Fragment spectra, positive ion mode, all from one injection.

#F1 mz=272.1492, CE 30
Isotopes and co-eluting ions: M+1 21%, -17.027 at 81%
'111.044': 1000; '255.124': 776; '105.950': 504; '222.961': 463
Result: Ion formula probably C13H22NO5+. This scan alone may not settle the call. Eluted at 795 s.

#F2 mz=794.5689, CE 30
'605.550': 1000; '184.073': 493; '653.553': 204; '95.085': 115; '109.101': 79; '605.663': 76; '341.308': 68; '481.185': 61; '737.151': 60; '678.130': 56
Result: Ion formula probably C45H81NO8P+. Likely class: Glycerophospholipids. Estimated probability 0.76. The spectrum may be mixed. Eluted at 795 s.
Peak assignments: 605.550: C39H73O4+ loss of C6H8NO4P; 184.073: C5H15NO4P+; 109.101: C8H13+; 95.085: C7H11+

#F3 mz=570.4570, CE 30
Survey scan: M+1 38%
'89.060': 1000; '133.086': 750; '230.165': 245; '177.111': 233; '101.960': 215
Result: Likely formula C29H60O9 ([M+NH4]+, ion C29H64NO9+). This scan alone may not settle the call. Estimated probability 0.86. Eluted at 796 s.
Ranked candidates for C29H60O9 [M+NH4]+: CCCCCCCCCCCCCOCCOCCOCCOCCOCCOCCOCCOCCO, p=0.29; CC(C)CCCCCCCCCCOCCOCCOCCOCCOCCOCCOCCOCCO, p=0.04; CCCCCCCCCCCCOCC(C)OCCOCCOCCOCCOCCOCCOCCO, p=0.03; other, p=0.64
Peak assignments: 177.111: C8H17O4+; 133.086: C6H13O3+; 89.060: C4H9O2+

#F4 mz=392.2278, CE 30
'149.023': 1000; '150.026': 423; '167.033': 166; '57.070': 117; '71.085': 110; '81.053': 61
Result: Ion formula probably C18H34NO8+. Another ion of the same compound would help confirm this. Estimated probability 0.66. The spectrum may be mixed. Eluted at 796 s.
Peak assignments: 167.033: C8H7O4+; 149.023: C8H5O3+; 71.085: C5H11+; 57.070: C4H9+

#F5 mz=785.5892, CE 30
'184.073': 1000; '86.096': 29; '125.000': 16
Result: Likely formula C44H82NO8P ([M+H]+, ion C44H83NO8P+). The selected precursor is its M+1 isotope peak. Estimated probability 0.84. The spectrum may be mixed. Eluted at 798 s.

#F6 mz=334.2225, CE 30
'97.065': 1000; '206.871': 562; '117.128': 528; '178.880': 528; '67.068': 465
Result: Ion formula probably C16H32NO6+. This scan alone may not settle the call. Some main peaks are unassigned, so the spectrum may be mixed. The spectrum may be mixed. Eluted at 790 s.

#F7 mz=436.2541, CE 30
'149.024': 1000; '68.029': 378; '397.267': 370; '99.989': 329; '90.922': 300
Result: Ion formula probably C20H38NO9+. Another ion of the same compound would help confirm this. Some main peaks are unassigned, so the spectrum may be mixed. The spectrum may be mixed. Eluted at 794 s.

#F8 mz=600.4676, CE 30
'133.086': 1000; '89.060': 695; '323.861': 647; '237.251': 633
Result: Tentatively Polidocanol, CCCCCCCCCCCCOCCOCCOCCOCCOCCOCCOCCOCCOCCO or a related isomer (C30H62O10, [M+NH4]+). Estimated probability 0.67. Eluted at 792 s.
Ranked candidates for C30H62O10 [M+NH4]+: Polidocanol, CCCCCCCCCCCCOCCOCCOCCOCCOCCOCCOCCOCCOCCO, p=0.32; CCCCCCOCCOCCOCCOCCOCCOCCOCCOCCOCCOCCCCCC, p=0.07; CCCCCCCOCCOCCOCCOCCOCCOCCOCCOCCOCCOCCCCC, p=0.06; other, p=0.55
Peak assignments: 133.086: C6H13O3+; 89.060: C4H9O2+

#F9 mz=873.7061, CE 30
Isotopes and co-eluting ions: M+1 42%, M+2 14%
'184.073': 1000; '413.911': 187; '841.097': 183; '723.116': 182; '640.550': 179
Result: Ion formula probably C49H98N2O8P+. Eluted at 794 s.
Peak assignments: 184.073: C5H15NO4P+

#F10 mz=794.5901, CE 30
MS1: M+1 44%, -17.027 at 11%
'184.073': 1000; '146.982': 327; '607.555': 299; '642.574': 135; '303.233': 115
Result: Ion formula probably C42H85NO10P+. Likely class: Glycerophospholipids. Estimated probability 0.85. Eluted at 790 s.
Peak assignments: 184.073: C5H15NO4P+

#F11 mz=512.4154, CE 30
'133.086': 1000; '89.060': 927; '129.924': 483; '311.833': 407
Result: Likely formula C26H54O8 ([M+NH4]+, ion C26H58NO8+). Likely class: Organooxygen compounds. Estimated probability 0.72. Eluted at 793 s.
Ranked candidates for C26H54O8 [M+NH4]+: Dodecylheptaglycol, CCCCCCCCCCCCOCCOCCOCCOCCOCCOCCOCCO, p=0.29; CCCCCCOCCOCCOCCOCCOCCOCCOCCOCCCCCC, p=0.10; CCCCCCCOCCOCCOCCOCCOCCOCCOCCOCCCCC, p=0.08; other, p=0.53
Peak assignments: 133.086: C6H13O3+; 89.060: C4H9O2+

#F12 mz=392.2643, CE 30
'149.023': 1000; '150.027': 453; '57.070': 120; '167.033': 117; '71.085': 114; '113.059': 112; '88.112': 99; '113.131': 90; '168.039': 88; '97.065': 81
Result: Ion formula probably C19H38NO7+. Another ion of the same compound would help confirm this. Estimated probability 0.68. The spectrum may be mixed. Eluted at 798 s.
Peak assignments: 167.033: C8H7O4+; 149.023: C8H5O3+; 113.059: C6H9O2+; 97.065: C6H9O+; 88.112: C5H14N+; 71.085: C5H11+; 57.070: C4H9+

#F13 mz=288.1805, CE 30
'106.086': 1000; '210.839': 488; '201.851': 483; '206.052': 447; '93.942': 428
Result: Ion formula probably C14H26NO5+. Some main peaks are unassigned, so the spectrum may be mixed. The spectrum may be mixed. Eluted at 790 s.

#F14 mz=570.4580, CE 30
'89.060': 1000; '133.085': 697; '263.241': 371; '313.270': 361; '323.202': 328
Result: Likely formula C29H60O9 ([M+NH4]+, ion C29H64NO9+). This scan alone may not settle the call. Estimated probability 0.79. Eluted at 790 s.
Ranked candidates for C29H60O9 [M+NH4]+: CCCCCCCCCCCCCOCCOCCOCCOCCOCCOCCOCCOCCO, p=0.23; CC(C)CCCCCCCCCCOCCOCCOCCOCCOCCOCCOCCOCCO, p=0.03; other, p=0.74
Peak assignments: 133.085: C6H13O3+; 89.060: C4H9O2+

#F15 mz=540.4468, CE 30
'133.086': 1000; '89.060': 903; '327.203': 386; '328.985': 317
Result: Likely formula C28H58O8 ([M+NH4]+, ion C28H62NO8+). Estimated probability 0.72. Eluted at 793 s.
Ranked candidates for C28H58O8 [M+NH4]+: CCCCCCCCCCCCCCOCCOCCOCCOCCOCCOCCOCCO, p=0.29; CCCCCCCCOCCOCCOCCOCCOCCOCCOCCOCCCCCC, p=0.04; CCCCCCCCOCC(O)COCCOCCOCCOCC(O)COCCCCCCCC, p=0.03; CCCCCCCOCCOCCOCCOCCOCCOCCOCCOCCCCCCC, p=0.03; other, p=0.61

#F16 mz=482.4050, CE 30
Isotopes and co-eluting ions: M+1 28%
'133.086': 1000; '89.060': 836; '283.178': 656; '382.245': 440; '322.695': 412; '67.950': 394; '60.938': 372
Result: The ion is C25H56NO7+. This scan alone may not settle the call. Eluted at 790 s.

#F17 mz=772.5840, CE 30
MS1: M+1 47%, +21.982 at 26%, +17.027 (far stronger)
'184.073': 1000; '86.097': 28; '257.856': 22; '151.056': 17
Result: Likely formula C43H82NO8P ([M+H]+, ion C43H83NO8P+). Likely class: Glycerophospholipids. Estimated probability 0.90. Eluted at 792 s.
Peak assignments: 184.073: C5H15NO4P+

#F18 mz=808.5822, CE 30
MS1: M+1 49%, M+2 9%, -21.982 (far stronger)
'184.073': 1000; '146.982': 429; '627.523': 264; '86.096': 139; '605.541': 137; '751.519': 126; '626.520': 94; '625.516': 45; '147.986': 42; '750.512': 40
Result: Ion formula probably C44H84NNaO8P+. This scan alone may not settle the call. Estimated probability 0.75. Eluted at 788 s.
Peak assignments: 146.982: C2H5NaO4P+; 86.096: C5H12N+

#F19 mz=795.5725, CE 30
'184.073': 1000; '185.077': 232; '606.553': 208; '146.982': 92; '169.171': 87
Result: Ion formula probably C45H81NO8P+. The spectrum may be mixed. Eluted at 797 s.

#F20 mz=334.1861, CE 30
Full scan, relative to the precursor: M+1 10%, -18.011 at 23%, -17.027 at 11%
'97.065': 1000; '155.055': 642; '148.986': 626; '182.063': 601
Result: The ion is C15H28NO7+. This scan alone may not settle the call. Estimated probability 0.92. Eluted at 791 s.
Peak assignments: 155.055: C4H11O6+ loss of C11H17NO; 97.065: C6H9O+

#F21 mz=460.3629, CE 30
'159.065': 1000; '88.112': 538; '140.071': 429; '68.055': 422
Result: The ion is C25H50NO6+. This scan alone may not settle the call. Estimated probability 0.95. The spectrum may be mixed. Eluted at 797 s.
Peak assignments: 159.065: C7H11O4+

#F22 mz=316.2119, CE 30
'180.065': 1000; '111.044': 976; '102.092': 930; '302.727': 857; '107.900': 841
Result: Ion formula probably C16H30NO5+. This scan alone may not settle the call. Some main peaks are unassigned, so the spectrum may be mixed. The spectrum may be mixed. Eluted at 792 s.

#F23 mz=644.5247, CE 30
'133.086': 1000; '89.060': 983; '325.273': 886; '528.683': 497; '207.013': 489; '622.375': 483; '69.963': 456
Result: Ion formula probably C40H70NO5+. Likely class: Glycerolipids. Estimated probability 0.71. Eluted at 794 s.
Peak assignments: 325.273: C20H37O3+

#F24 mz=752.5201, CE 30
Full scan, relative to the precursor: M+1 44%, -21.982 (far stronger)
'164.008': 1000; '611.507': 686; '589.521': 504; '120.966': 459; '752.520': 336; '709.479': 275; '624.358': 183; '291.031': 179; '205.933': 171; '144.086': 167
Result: Likely formula C40H76NO8P ([M+Na]+, ion C40H76NNaO8P+). Eluted at 794 s.

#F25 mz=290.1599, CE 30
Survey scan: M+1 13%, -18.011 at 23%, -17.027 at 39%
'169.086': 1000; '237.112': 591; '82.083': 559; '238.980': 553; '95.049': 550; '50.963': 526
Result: Ion formula probably C13H24NO6+. This scan alone may not settle the call. Estimated probability 0.78. Eluted at 788 s.
Peak assignments: 237.112: C13H17O4+ loss of 2 H2O + NH3; 169.086: C9H13O3+ loss of C4H11NO3; 95.049: C6H7O+ loss of C7H17NO5

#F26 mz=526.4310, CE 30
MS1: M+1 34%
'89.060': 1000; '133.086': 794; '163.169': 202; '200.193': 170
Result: Likely formula C27H56O8 ([M+NH4]+, ion C27H60NO8+). This scan alone may not settle the call. Estimated probability 0.83. Eluted at 796 s.
Ranked candidates for C27H56O8 [M+NH4]+: CCCCCCCCCCCCCOCCOCCOCCOCCOCCOCCOCCO, p=0.21; CCCCCCCCCCCC(C)OCCOCCOCCOCCOCCOCCOCCO (in silico), p=0.05; other, p=0.74

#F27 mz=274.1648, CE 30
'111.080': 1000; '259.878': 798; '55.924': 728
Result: Ion formula probably C13H24NO5+. This scan alone may not settle the call. The spectrum may be mixed. Eluted at 794 s.

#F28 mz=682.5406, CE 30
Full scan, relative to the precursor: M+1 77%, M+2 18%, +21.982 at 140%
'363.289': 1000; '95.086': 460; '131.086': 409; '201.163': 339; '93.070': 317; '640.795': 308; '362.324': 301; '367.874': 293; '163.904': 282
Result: Ion formula probably C43H72NO5+. Eluted at 792 s.
Peak assignments: 363.289: C23H39O3+; 201.163: C15H21+; 131.086: C10H11+; 95.086: C7H11+; 93.070: C7H9+

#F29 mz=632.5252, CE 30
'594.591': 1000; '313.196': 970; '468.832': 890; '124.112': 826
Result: Ion formula probably C39H70NO5+. This scan alone may not settle the call. Some main peaks are unassigned, so the spectrum may be mixed. Eluted at 792 s.

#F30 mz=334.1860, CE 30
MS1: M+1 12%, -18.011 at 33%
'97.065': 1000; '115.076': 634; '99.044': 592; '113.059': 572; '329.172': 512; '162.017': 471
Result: The ion is C15H28NO7+. This scan alone may not settle the call. Estimated probability 0.95. Eluted at 797 s.
Peak assignments: 115.076: C6H11O2+; 113.059: C6H9O2+; 99.044: C5H7O2+; 97.065: C6H9O+

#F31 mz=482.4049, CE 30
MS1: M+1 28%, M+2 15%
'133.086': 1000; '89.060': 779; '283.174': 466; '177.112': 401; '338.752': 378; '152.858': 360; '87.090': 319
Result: Tentatively CCCCCCCCCCCCCOCCOCCOCCOCCOCCOCCO or a related isomer (C25H52O7, [M+NH4]+). Estimated probability 0.51. Eluted at 796 s.
Ranked candidates for C25H52O7 [M+NH4]+: CCCCCCCCCCCCCOCCOCCOCCOCCOCCOCCO, p=0.44; other, p=0.56
Peak assignments: 283.174: C12H27O7+ loss of C13H29N

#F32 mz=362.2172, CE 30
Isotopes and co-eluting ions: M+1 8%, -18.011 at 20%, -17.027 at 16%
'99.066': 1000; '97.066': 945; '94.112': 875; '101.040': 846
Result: The ion is C17H32NO7+. This scan alone may not settle the call. Eluted at 792 s.

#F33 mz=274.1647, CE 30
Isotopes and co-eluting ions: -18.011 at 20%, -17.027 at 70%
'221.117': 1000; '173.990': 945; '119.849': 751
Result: The ion is C13H24NO5+. This scan alone may not settle the call. Eluted at 788 s.

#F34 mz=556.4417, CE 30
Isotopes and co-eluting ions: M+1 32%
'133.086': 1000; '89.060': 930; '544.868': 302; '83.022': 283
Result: Likely formula C28H58O9 ([M+NH4]+, ion C28H62NO9+). Likely class: Organooxygen compounds. Estimated probability 0.77. Eluted at 793 s.
Ranked candidates for C28H58O9 [M+NH4]+: Octaethylene glycol monododecyl ether, CCCCCCCCCCCCOCCOCCOCCOCCOCCOCCOCCOCCO, p=0.30; CCCCCCOCCOCCOCCOCCOCCOCCOCCOCCOCCCCCC, p=0.06; CCCCCCCOCCOCCOCCOCCOCCOCCOCCOCCOCCCCC, p=0.04; other, p=0.60
Peak assignments: 133.086: C6H13O3+; 89.060: C4H9O2+

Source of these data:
Instrument: Thermo Orbitrap ID-X Tribrid
Method: positive mode lipidomics, C18
Run type: pooled QC
Run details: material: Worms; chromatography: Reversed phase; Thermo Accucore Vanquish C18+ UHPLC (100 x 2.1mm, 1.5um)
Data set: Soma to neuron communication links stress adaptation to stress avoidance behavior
